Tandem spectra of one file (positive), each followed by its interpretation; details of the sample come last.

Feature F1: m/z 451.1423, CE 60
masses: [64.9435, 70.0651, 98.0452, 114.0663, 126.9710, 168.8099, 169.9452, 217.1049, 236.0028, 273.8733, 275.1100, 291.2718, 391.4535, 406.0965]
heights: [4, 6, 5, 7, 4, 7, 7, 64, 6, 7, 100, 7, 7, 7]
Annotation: Precursor loses C6H8O6 to 275.1100. Fragments with one fitting formula: 114.0663 C4H8N3O+, 70.0651 C4H8N+.

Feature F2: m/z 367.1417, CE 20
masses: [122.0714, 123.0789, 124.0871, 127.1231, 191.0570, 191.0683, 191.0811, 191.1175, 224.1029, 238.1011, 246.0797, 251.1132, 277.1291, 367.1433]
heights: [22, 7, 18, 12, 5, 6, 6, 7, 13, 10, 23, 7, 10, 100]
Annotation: Fragments with one fitting formula: 127.1231 C7H15N2+, 124.0871 C6H10N3+, 122.0714 C6H8N3+. Formula candidates: C14H24N4NaO4S+ (77% of fragment height).

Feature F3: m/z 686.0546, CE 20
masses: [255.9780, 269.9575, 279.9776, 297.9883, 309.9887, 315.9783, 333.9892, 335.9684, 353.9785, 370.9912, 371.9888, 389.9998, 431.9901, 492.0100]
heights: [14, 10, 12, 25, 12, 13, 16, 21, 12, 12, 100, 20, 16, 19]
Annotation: Formula candidates: C29H21NO17P+ (94% of fragment height).

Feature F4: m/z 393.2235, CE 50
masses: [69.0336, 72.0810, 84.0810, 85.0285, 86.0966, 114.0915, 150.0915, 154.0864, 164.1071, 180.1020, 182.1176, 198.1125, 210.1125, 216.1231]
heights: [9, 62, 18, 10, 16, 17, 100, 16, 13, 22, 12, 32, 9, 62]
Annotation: Ion formula probably C17H33N2O8+.

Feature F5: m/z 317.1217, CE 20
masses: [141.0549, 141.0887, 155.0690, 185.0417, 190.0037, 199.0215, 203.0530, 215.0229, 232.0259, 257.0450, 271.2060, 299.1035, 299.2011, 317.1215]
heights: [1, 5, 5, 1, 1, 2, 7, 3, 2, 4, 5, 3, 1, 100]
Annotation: Precursor loses C6H10O5 to 155.0690, C6H8O6 to 141.0887. Fragments with one fitting formula: 141.0549 C7H9O3+.

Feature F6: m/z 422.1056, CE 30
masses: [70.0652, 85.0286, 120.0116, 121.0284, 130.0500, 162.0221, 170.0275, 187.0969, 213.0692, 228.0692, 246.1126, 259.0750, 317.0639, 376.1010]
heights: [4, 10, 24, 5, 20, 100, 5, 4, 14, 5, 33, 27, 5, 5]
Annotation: Fragments with one fitting formula: 130.0500 C5H8NO3+, 85.0286 C4H5O2+. Formula candidates: C15H24N3O7S2+ (97% of fragment height); C23H20NO5S+ (88% of fragment height). The first would be C15H23N3O7S2 as [M+H]+.

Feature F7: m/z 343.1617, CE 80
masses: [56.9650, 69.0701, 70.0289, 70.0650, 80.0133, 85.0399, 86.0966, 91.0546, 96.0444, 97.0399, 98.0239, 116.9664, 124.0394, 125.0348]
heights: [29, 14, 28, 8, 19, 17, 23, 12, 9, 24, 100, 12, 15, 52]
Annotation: Peaks explained: 125.0348 C5H5N2O2+, 98.0239 C4H4NO2+, 70.0289 C3H4NO+. Ion formula probably C14H23N4O6+.

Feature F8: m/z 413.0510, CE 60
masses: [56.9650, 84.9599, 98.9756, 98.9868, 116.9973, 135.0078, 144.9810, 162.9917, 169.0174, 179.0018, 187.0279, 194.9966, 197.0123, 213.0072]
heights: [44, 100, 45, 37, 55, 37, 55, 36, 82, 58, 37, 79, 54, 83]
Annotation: Probably not a sample metabolite as such: calcium adduct ion, CaC14H17N2O10+.

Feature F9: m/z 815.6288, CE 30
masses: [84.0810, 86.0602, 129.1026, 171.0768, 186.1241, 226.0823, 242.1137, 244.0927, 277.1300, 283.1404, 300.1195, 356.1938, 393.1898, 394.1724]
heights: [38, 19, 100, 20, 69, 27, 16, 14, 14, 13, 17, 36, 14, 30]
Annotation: Fragments with one fitting formula: 171.0768 C7H11N2O3+, 129.1026 C6H13N2O+, 86.0602 C4H8NO+, 84.0810 C5H10N+.

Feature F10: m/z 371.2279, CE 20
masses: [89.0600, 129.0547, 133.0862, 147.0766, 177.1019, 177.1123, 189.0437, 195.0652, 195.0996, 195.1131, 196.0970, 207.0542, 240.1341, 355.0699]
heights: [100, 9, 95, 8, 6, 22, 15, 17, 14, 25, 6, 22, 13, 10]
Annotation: Ion formula probably C16H35O9+.

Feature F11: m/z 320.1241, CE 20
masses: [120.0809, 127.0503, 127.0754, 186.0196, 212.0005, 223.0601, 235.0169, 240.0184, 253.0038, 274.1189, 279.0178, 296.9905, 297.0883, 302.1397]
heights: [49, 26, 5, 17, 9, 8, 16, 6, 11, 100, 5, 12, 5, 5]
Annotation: Precursor loses CH2O2 to 274.1189. Fragments with one fitting formula: 127.0503 C5H7N2O2+, 120.0809 C8H10N+. Formula candidates: C15H18N3O5+ (47% of fragment height). The first would be C15H17N3O5 as [M+H]+.

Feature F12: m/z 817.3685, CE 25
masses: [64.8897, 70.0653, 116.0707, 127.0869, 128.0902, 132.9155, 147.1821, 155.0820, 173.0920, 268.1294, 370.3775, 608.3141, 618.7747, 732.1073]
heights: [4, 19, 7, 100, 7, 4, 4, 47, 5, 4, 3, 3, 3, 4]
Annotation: Fragments with one fitting formula: 155.0820 C7H11N2O2+, 127.0869 C6H11N2O+, 116.0707 C5H10NO2+, 70.0653 C4H8N+.

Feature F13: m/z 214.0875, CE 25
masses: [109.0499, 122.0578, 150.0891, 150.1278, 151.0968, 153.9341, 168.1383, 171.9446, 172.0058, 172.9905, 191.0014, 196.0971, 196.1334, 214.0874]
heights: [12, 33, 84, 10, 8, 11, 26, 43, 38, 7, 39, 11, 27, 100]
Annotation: Fragments with one fitting formula: 151.0968 C6H15O4+, 109.0499 C3H9O4+.

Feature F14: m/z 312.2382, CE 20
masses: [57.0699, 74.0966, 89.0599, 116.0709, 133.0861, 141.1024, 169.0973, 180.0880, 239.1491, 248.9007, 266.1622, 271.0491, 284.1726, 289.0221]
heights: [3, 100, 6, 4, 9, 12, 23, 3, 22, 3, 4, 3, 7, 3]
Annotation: Ion formula probably C14H34NO6+.

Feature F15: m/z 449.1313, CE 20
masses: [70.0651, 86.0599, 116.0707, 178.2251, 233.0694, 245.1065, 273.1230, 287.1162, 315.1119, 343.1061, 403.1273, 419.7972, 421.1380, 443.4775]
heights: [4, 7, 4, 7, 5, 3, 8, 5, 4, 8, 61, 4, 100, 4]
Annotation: Fragments with one fitting formula: 86.0599 C4H8NO+. Formula candidates: C20H25N4O4S2+ (78% of fragment height).

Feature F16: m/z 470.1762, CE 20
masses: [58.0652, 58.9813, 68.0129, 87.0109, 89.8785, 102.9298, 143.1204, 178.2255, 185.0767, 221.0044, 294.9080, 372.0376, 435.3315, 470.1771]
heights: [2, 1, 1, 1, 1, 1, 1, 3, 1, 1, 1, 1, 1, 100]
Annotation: Fragments with one fitting formula: 68.0129 C3H2NO+, 58.0652 C3H8N+.

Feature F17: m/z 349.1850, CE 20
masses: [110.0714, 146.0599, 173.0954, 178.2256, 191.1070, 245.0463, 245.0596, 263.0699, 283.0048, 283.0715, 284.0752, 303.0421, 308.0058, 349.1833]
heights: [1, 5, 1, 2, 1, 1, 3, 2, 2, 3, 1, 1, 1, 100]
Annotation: Ion formula probably C14H30NaO8+. Another ion of the same compound would help confirm this.

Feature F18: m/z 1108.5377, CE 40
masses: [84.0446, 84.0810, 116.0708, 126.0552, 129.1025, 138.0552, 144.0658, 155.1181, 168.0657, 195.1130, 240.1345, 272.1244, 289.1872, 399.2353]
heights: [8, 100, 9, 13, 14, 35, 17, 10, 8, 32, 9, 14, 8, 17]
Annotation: Ion formula probably C45H78N11O21+.

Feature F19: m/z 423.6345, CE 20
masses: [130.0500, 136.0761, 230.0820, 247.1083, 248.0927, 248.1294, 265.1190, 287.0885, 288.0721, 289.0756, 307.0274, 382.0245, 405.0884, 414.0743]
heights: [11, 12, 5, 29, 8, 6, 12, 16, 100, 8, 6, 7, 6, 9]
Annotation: Fragments with one fitting formula: 136.0761 C8H10NO+, 130.0500 C5H8NO3+.

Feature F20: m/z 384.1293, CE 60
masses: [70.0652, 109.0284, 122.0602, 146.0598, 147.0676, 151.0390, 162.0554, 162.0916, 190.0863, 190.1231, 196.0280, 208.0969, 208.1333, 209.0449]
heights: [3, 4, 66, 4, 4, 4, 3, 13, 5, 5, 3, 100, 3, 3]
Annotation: Precursor loses C6H8O6 to 208.0969. Ion C17H22NO9+, likely [M+H]+ of C17H21NO9; structure open.

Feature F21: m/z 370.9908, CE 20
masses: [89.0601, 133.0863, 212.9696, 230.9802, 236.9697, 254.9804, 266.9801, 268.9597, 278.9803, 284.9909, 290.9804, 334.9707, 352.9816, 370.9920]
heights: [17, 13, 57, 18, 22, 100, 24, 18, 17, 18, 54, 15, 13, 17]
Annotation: Reads as inorganic or metal-containing ion.

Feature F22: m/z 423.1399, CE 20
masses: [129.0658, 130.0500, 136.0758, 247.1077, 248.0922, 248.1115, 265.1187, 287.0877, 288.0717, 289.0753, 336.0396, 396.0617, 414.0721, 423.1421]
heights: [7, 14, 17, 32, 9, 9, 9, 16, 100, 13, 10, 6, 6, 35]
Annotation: Precursor loses C6H8O6 to 247.1077. Assigned ions: 288.0717 C11H14NO8+, 287.0877 C11H15N2O7+, 248.0922 C13H14NO4+, 247.1077 C13H15N2O3+, 136.0758 C8H10NO+, 130.0500 C5H8NO3+. Ion formula probably C19H23N2O9+.

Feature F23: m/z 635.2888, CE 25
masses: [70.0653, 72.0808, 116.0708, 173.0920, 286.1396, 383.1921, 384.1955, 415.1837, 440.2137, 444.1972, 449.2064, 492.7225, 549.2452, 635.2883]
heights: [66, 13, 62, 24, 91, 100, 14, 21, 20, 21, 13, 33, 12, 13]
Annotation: Fragments with one fitting formula: 173.0920 C7H13N2O3+, 116.0708 C5H10NO2+, 72.0808 C4H10N+, 70.0653 C4H8N+.

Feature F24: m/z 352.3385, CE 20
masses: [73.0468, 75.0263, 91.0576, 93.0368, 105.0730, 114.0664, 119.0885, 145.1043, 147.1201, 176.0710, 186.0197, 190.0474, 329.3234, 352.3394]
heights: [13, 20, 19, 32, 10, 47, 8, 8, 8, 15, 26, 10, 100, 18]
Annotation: Fragments with one fitting formula: 114.0664 C4H8N3O+.

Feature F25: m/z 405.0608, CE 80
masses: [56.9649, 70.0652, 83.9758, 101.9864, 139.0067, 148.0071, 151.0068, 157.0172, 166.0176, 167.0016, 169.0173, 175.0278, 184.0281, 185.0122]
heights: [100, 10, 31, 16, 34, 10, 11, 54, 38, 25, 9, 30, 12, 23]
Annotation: Fragments with one fitting formula: 70.0652 C4H8N+.

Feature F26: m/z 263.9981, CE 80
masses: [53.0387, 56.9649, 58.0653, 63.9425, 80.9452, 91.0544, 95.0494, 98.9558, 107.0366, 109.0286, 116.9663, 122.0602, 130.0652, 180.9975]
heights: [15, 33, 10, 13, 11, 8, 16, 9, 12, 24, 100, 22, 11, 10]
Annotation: Fragments with one fitting formula: 58.0653 C3H8N+, 53.0387 C4H5+.

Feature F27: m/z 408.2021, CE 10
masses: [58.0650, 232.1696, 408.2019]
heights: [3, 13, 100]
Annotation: Precursor loses C6H8O6 to 232.1696. Composition C21H30NO7+; not identified further.

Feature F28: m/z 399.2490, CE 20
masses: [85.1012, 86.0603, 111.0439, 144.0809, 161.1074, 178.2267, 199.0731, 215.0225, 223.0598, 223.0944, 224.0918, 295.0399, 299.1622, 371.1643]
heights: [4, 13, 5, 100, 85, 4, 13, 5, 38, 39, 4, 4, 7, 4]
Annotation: Fragments with one fitting formula: 161.1074 C10H13N2+, 144.0809 C10H10N+, 86.0603 C4H8NO+.

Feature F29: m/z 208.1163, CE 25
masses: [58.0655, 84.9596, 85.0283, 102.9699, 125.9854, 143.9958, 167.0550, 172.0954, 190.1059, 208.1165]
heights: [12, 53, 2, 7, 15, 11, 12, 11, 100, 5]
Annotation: Precursor loses H2O to 190.1059, 2 H2O to 172.0954. Fragments with one fitting formula: 58.0655 C3H8N+.

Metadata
Source given for the study: Homo sapiens
Dataset: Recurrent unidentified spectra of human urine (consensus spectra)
